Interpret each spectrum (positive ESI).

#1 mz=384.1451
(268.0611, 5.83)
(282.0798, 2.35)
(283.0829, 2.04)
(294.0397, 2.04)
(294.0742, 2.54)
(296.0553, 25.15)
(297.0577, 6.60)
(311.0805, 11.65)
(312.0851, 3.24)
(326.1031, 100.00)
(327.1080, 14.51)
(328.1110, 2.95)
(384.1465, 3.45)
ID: Best ion formula, uncertain: C21H22NO6+. Another ion of the same compound would help confirm this. Estimated probability 0.80. Retention 252 s.
Fragment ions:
  268.0611 C15H10NO4+
  296.0553 C16H10NO5+ (loss of C5H12O)
  311.0805 C17H13NO5+•
  326.1031 C18H16NO5+ (loss of C3H6O)
  384.1465 C21H22NO6+ precursor

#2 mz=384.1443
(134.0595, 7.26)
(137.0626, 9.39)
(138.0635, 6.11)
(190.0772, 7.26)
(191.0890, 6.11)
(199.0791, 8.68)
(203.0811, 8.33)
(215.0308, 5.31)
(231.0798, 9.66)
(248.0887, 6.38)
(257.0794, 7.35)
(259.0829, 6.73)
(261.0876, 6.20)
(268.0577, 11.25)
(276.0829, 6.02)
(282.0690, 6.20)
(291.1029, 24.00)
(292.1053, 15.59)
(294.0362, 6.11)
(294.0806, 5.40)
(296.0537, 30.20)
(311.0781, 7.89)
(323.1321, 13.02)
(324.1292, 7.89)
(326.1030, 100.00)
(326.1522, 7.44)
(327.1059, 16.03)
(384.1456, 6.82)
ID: Best ion formula, uncertain: C21H22NO6+. Estimated probability 0.58. Retention 254 s.
Fragment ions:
  134.0595 C8H8NO+
  231.0798 C17H11O+
  257.0794 C15H13O4+
  291.1029 C19H15O3+ (loss of C2H7NO3)
  296.0537 C16H10NO5+ (loss of C5H12O)
  326.1030 C18H16NO5+ (loss of C3H6O)
  384.1456 C21H22NO6+ precursor

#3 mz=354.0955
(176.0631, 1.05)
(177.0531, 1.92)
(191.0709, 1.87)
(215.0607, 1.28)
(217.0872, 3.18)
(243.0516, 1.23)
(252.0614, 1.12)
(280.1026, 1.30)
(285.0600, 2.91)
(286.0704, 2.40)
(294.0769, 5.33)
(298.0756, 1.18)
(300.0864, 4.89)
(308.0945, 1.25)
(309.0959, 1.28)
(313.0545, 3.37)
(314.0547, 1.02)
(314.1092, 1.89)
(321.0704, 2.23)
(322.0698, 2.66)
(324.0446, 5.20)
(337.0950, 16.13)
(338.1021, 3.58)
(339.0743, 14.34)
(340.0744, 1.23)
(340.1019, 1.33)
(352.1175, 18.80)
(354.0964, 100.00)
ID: The ion is C17H17NNaO6+. Another ion of the same compound would help confirm this. Retention 257 s.

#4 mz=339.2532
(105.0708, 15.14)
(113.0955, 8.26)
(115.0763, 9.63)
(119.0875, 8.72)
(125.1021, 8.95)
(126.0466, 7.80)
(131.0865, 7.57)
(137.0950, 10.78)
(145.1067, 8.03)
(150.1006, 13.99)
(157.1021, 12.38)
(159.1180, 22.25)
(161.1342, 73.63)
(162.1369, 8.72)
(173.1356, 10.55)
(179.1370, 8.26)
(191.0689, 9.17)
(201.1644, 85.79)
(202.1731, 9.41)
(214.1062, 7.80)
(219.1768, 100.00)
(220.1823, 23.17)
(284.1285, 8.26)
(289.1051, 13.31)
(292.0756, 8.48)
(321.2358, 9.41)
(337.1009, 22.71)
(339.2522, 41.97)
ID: Best ion formula, uncertain: C20H35O4+. Much of the strong signal is not assigned to this ion. Retention 248 s.

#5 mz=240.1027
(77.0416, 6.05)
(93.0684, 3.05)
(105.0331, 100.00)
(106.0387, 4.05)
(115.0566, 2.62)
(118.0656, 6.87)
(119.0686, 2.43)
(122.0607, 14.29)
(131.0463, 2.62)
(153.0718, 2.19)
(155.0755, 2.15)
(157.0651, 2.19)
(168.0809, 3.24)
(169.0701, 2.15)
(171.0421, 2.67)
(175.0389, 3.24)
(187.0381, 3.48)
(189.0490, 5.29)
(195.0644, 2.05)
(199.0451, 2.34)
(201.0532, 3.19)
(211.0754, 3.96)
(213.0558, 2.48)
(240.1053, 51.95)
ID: Ranked ion formulas (unconfirmed): C15H14NO2+ (46% of fragment height). Top candidate: [M+H]+ of C15H13NO2. Under C15H14NO2+: peaks explained: 122.0607 C7H8NO+, 118.0656 C8H8N+, 105.0331 C7H5O+. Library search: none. Retention 261 s.

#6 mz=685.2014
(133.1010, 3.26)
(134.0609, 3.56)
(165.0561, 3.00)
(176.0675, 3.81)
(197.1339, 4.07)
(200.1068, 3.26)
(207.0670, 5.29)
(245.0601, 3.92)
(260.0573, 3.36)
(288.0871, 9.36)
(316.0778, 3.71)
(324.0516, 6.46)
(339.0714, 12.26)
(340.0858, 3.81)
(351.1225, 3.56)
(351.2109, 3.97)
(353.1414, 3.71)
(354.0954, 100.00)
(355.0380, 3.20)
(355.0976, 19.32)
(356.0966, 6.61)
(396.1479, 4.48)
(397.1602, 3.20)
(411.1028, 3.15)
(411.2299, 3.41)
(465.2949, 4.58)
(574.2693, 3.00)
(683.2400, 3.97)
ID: Best ion formula, uncertain: C34H34N2NaO12+. Another ion of the same compound would help confirm this. Estimated probability 0.63. Retention 258 s.
Fragment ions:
  288.0871 C15H14NO5+
  324.0516 C17H10NO6+
  339.0714 C15H15O9+

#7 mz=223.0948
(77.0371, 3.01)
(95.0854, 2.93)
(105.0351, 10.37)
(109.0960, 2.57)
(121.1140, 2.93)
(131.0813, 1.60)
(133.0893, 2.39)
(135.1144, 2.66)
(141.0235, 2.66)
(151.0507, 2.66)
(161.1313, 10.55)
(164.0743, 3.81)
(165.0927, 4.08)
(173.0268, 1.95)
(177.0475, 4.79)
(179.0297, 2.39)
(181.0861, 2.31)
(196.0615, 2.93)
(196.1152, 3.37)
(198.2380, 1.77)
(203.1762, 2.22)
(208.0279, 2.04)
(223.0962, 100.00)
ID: Losses from the precursor: C6H10O4 to 77.0371. Small ions: 131.0813 C5H11N2O2+, 95.0854 C7H11+. No formula scored well. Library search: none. Retention 267 s.

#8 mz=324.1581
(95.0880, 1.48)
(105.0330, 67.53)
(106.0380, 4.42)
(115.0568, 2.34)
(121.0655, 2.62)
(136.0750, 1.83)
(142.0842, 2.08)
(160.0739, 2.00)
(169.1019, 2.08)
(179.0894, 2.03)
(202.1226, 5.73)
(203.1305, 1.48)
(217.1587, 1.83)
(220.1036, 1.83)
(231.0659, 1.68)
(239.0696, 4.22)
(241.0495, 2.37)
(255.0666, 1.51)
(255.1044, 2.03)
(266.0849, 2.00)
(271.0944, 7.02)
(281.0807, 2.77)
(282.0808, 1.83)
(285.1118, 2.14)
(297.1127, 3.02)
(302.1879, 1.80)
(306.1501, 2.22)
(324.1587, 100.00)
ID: Best ion formula, uncertain: C20H22NO3+. This scan alone may not settle the call. Estimated probability 0.75. Retention 267 s.
Fragment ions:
  105.0330 C7H5O+
  202.1226 C13H16NO+
  239.0696 C15H11O3+ (loss of C5H11N)
  324.1587 C20H22NO3+ precursor

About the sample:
Organism: Citrus sinensis
Acquired on: maXis 4G
Preparation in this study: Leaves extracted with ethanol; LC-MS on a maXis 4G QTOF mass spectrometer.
Extract: ethanol
Material: leaf
Method: maXis 4G LC-MS
Title: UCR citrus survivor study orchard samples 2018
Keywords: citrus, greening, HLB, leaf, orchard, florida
